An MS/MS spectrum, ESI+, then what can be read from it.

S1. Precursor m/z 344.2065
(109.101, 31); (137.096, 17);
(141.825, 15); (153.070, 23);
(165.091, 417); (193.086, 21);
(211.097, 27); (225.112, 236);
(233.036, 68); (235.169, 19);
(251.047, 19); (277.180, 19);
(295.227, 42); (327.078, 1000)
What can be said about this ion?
Best ion formula, uncertain: C17H30NO6+. The call may need more than this one scan. Much of the strong signal is not assigned to this ion. Eluted at 1256 s.

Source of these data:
Source given for the study: environmental samples
Study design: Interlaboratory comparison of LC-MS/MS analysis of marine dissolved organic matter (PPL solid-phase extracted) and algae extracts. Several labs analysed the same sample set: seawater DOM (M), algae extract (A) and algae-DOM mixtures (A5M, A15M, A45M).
Extract: PPL solid-phase extraction
Method: laboratory 24
Material: algae extract 15% in marine DOM
Dataset: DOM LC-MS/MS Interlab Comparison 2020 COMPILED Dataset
